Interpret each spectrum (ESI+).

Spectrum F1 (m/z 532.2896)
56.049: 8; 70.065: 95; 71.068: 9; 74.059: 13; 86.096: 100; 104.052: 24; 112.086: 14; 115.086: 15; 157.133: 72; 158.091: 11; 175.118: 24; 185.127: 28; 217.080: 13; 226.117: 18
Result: By mass alone: 158.091 C6H12N3O2+, 157.133 C8H17N2O+, 115.086 C5H11N2O+, 112.086 C5H10N3+, 86.096 C5H12N+, 74.059 C3H8NO+, 70.065 C4H8N+, 56.049 C3H6N+. Possible markers: 86.096 (leucine or isoleucine immonium), 70.065 (proline immonium). No formula scored well. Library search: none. Elutes at 10.0 min.

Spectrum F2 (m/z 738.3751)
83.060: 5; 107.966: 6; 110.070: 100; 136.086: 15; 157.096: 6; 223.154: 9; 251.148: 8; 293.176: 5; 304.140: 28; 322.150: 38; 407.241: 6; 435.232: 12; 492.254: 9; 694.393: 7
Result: By mass alone: 157.096 C7H13N2O2+, 136.086 C7H10N3+, 110.070 C5H8N3+, 83.060 C4H7N2+. Possible markers: 110.070 (histidine immonium). No formula scored well. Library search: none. Elutes at 10.3 min.

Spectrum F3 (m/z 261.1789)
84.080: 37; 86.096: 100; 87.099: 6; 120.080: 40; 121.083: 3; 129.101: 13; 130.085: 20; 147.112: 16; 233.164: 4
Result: Best ion formula, uncertain: C12H25N2O4+. Estimated probability 0.59. Elutes at 10.3 min.
Peak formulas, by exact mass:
- 84.080 C5H10N+
- 86.096 C5H12N+
- 120.080 C8H10N+
- 129.101 C6H13N2O+
- 130.085 C6H12NO2+
- 147.112 C6H15N2O2+

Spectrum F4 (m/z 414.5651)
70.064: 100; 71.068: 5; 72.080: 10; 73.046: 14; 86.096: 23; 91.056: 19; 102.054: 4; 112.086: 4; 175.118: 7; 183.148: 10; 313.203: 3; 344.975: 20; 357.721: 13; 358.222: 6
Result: By mass alone: 86.096 C5H12N+, 72.080 C4H10N+, 70.064 C4H8N+. Possible markers: 86.096 (leucine or isoleucine immonium), 70.064 (proline immonium). No formula scored well. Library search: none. Elutes at 10.4 min.

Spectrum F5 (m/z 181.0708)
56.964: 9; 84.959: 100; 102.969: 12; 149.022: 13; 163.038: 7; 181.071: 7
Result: Best ion formula, uncertain: C7H9N4O2+. The call may need more than this one scan. Much of the strong signal is not assigned to this ion. Elutes at 10.5 min.

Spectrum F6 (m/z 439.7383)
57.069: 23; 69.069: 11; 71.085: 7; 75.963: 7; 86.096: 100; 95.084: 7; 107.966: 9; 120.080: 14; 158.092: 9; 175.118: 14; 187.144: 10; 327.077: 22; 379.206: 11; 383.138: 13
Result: By mass alone: 120.080 C8H10N+, 95.084 C7H11+, 86.096 C5H12N+, 71.085 C5H11+, 69.069 C5H9+, 57.069 C4H9+. Possible markers: 86.096 (leucine or isoleucine immonium). No formula scored well. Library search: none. Elutes at 10.6 min.

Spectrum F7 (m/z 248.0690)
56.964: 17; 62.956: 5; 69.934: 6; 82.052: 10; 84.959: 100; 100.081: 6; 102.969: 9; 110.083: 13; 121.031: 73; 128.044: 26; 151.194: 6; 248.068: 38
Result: Best ion formula, uncertain: C8H14N3O4S+. The call may need more than this one scan. Estimated probability 0.79. Elutes at 10.6 min.
Peak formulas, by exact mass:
- 121.031 C4H9O2S+
- 128.044 C4H6N3O2+
- 248.068 C8H14N3O4S+ (precursor)

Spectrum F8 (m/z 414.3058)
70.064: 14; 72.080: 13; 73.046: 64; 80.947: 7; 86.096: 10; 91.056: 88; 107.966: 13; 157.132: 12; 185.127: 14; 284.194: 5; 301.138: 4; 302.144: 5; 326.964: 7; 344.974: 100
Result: By mass alone: 157.132 C8H17N2O+, 86.096 C5H12N+, 72.080 C4H10N+, 70.064 C4H8N+. No formula scored well. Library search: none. Elutes at 10.6 min.

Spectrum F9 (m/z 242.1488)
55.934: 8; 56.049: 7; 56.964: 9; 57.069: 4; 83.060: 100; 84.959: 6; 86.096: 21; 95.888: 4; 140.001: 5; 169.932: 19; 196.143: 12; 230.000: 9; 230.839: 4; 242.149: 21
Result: Losses from the precursor: CH2O2 to 196.143. Candidate ion formulas, none certain: C11H20N3O3+, score 0.80. The first would be C11H19N3O3 as [M+H]+. Under C11H20N3O3+: main product ions: 196.143 C10H18N3O+, 86.096 C5H12N+, 83.060 C4H7N2+, 56.049 C3H6N+. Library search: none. Elutes at 11.1 min.

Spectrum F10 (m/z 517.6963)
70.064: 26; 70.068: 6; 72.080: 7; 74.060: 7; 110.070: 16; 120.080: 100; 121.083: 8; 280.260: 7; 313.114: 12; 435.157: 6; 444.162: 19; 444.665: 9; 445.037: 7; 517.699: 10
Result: By mass alone: 120.080 C8H10N+, 110.070 C5H8N3+, 74.060 C3H8NO+, 72.080 C4H10N+, 70.064 C4H8N+. Possible markers: 120.080 (phenylalanine immonium), 110.070 (histidine immonium), 70.064 (proline immonium). No formula scored well. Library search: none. Elutes at 11.1 min.

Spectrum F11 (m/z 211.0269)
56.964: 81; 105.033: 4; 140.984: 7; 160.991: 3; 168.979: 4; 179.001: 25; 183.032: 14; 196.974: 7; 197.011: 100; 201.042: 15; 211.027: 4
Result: Probably not a sample metabolite as such: calcium adduct ion, CaC8H11O4+. Estimated probability 0.65. Elutes at 11.2 min.

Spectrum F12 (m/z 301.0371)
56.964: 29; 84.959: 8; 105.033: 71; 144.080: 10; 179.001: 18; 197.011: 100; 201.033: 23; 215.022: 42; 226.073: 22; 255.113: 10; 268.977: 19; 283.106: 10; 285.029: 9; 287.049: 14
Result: No formula scored well. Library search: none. Elutes at 11.3 min.

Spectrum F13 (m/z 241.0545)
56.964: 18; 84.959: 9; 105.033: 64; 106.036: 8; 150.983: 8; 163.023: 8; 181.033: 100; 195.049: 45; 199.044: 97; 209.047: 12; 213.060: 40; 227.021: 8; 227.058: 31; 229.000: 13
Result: Losses from the precursor: CO to 213.060, C2H2O to 199.044, CH2O2 to 195.049, C2H4O2 to 181.033. No formula scored well. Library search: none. Elutes at 11.3 min.

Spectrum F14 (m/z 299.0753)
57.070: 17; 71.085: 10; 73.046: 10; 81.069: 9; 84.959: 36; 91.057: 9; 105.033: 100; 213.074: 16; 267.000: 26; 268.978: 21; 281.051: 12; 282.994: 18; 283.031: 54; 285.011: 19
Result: Losses from the precursor: C3H2O3 to 213.074. By mass alone: 81.069 C6H9+, 71.085 C5H11+, 57.070 C4H9+. No formula scored well. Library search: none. Elutes at 11.3 min.

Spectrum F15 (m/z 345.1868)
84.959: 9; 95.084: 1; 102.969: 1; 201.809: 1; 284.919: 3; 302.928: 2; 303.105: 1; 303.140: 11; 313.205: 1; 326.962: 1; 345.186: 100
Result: Losses from the precursor: C3H6 to 303.140. By mass alone: 95.084 C7H11+. No formula scored well. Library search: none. Elutes at 11.6 min.

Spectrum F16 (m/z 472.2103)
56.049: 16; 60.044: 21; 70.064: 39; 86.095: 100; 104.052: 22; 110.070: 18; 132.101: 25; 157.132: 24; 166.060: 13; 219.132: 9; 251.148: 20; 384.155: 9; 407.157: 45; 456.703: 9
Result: By mass alone: 157.132 C8H17N2O+, 132.101 C6H14NO2+, 110.070 C5H8N3+, 86.095 C5H12N+, 70.064 C4H8N+, 60.044 C2H6NO+, 56.049 C3H6N+. Possible markers: 110.070 (histidine immonium), 86.095 (leucine or isoleucine immonium), 70.064 (proline immonium). No formula scored well. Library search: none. Elutes at 11.6 min.

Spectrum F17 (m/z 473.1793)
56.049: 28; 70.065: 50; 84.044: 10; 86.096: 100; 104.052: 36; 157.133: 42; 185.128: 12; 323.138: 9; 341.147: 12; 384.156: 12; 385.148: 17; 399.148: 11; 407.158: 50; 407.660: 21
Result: By mass alone: 157.133 C8H17N2O+, 86.096 C5H12N+, 84.044 C4H6NO+, 70.065 C4H8N+, 56.049 C3H6N+. Possible markers: 86.096 (leucine or isoleucine immonium), 70.065 (proline immonium). Candidate ion formulas, none certain: C18H29N6O7S+, score 0.08. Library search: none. Elutes at 11.6 min.

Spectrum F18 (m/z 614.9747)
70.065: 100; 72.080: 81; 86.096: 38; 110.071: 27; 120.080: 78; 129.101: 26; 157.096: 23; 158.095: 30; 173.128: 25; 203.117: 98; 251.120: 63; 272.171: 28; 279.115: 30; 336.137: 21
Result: By mass alone: 173.128 C8H17N2O2+, 158.095 C11H12N+, 157.096 C7H13N2O2+, 129.101 C6H13N2O+, 120.080 C8H10N+, 110.071 C5H8N3+, 86.096 C5H12N+, 72.080 C4H10N+, 70.065 C4H8N+. Possible markers: 120.080 (phenylalanine immonium), 110.071 (histidine immonium), 86.096 (leucine or isoleucine immonium). No formula scored well. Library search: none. Elutes at 11.8 min.

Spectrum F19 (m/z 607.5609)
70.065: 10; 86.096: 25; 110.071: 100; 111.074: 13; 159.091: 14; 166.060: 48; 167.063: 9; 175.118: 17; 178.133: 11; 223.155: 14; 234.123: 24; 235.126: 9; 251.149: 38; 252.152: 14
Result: By mass alone: 110.071 C5H8N3+, 86.096 C5H12N+, 70.065 C4H8N+. Possible markers: 110.071 (histidine immonium), 86.096 (leucine or isoleucine immonium). No formula scored well. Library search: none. Elutes at 11.8 min.

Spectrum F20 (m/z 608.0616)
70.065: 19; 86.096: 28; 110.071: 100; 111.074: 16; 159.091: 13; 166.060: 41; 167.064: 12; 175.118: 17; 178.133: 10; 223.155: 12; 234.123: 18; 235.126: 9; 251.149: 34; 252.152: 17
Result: By mass alone: 110.071 C5H8N3+, 86.096 C5H12N+, 70.065 C4H8N+. Possible markers: 110.071 (histidine immonium), 86.096 (leucine or isoleucine immonium), 70.065 (proline immonium). No formula scored well. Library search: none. Elutes at 11.8 min.

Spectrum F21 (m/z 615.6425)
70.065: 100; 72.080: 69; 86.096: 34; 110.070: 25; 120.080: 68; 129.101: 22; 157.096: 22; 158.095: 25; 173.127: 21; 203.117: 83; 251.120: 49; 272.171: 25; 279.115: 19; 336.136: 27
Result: By mass alone: 173.127 C8H17N2O2+, 158.095 C11H12N+, 157.096 C7H13N2O2+, 129.101 C6H13N2O+, 120.080 C8H10N+, 110.070 C5H8N3+, 86.096 C5H12N+, 72.080 C4H10N+, 70.065 C4H8N+. Possible markers: 120.080 (phenylalanine immonium), 110.070 (histidine immonium), 86.096 (leucine or isoleucine immonium). No formula scored well. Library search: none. Elutes at 11.8 min.

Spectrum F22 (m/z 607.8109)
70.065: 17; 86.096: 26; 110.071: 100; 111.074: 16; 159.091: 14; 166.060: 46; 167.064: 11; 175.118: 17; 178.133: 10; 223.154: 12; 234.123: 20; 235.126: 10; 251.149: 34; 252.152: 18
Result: By mass alone: 159.091 C10H11N2+, 110.071 C5H8N3+, 86.096 C5H12N+, 70.065 C4H8N+. Possible markers: 110.071 (histidine immonium), 86.096 (leucine or isoleucine immonium), 70.065 (proline immonium). No formula scored well. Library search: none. Elutes at 11.9 min.

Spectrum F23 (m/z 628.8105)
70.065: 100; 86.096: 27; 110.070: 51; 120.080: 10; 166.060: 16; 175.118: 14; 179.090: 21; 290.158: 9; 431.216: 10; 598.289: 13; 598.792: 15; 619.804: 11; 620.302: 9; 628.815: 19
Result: By mass alone: 120.080 C8H10N+, 110.070 C5H8N3+, 86.096 C5H12N+, 70.065 C4H8N+. Possible markers: 110.070 (histidine immonium), 86.096 (leucine or isoleucine immonium), 70.065 (proline immonium). No formula scored well. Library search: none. Elutes at 11.9 min.

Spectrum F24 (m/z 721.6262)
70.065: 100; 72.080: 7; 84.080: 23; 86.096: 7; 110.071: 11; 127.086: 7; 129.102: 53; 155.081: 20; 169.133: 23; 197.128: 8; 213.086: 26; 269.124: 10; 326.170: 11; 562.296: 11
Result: By mass alone: 169.133 C9H17N2O+, 155.081 C7H11N2O2+, 129.102 C6H13N2O+, 127.086 C6H11N2O+, 110.071 C5H8N3+, 86.096 C5H12N+, 84.080 C5H10N+, 72.080 C4H10N+, 70.065 C4H8N+. Possible markers: 84.080 (lysine or pipecolate immonium), 70.065 (proline immonium). No formula scored well. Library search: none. Elutes at 12.0 min.

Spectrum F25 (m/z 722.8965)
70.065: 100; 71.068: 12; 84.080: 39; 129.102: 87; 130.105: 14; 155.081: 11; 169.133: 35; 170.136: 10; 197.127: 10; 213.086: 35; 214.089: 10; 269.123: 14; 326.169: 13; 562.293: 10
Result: By mass alone: 169.133 C9H17N2O+, 155.081 C7H11N2O2+, 129.102 C6H13N2O+, 84.080 C5H10N+, 70.065 C4H8N+. Possible markers: 84.080 (lysine or pipecolate immonium), 70.065 (proline immonium). No formula scored well. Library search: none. Elutes at 12.0 min.

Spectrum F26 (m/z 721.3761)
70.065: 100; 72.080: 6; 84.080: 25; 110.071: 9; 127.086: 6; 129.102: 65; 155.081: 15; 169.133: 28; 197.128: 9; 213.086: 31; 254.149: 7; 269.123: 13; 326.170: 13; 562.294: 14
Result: By mass alone: 155.081 C7H11N2O2+, 129.102 C6H13N2O+, 127.086 C6H11N2O+, 110.071 C5H8N3+, 84.080 C5H10N+, 72.080 C4H10N+, 70.065 C4H8N+. Possible markers: 84.080 (lysine or pipecolate immonium), 70.065 (proline immonium). No formula scored well. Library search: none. Elutes at 12.0 min.

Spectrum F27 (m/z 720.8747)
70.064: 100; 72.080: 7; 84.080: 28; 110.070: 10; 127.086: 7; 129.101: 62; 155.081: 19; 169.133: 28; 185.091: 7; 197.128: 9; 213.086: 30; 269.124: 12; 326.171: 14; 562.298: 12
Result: By mass alone: 169.133 C9H17N2O+, 155.081 C7H11N2O2+, 129.101 C6H13N2O+, 127.086 C6H11N2O+, 110.070 C5H8N3+, 84.080 C5H10N+, 72.080 C4H10N+, 70.064 C4H8N+. Possible markers: 84.080 (lysine or pipecolate immonium), 70.064 (proline immonium). No formula scored well. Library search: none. Elutes at 12.0 min.

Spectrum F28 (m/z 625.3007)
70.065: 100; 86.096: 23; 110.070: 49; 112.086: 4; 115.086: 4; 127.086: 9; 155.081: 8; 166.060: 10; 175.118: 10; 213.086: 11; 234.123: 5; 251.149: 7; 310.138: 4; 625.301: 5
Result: Best ion formula, uncertain: C36H41N4O6+. The call may need more than this one scan. Estimated probability 0.64. Elutes at 12.0 min.
Peak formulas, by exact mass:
- 70.065 C4H8N+
- 86.096 C5H12N+
- 110.070 C5H8N3+
- 112.086 C5H10N3+
- 127.086 C6H11N2O+
- 155.081 C7H11N2O2+
- 166.060 C7H8N3O2+
- 175.118 C6H15N4O2+
- 213.086 C9H13N2O4+
- 234.123 C12H16N3O2+
- 251.149 C12H19N4O2+
- 625.301 C36H41N4O6+ (precursor)

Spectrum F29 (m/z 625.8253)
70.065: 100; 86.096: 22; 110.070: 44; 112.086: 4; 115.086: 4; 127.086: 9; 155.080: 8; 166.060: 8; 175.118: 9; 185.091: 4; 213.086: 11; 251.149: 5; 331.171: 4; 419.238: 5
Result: By mass alone: 155.080 C7H11N2O2+, 127.086 C6H11N2O+, 110.070 C5H8N3+, 86.096 C5H12N+, 70.065 C4H8N+. Possible markers: 110.070 (histidine immonium), 86.096 (leucine or isoleucine immonium), 70.065 (proline immonium). No formula scored well. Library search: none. Elutes at 12.0 min.

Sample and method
Organism: Homo sapiens
Instrument: Orbitrap Fusion Lumos
Method: C18 HSS T3, positive mode
Material: plasma (NIST RM 8231 suite)
Group: suite 3 material A
Extract: cold ethanol protein precipitation
Study: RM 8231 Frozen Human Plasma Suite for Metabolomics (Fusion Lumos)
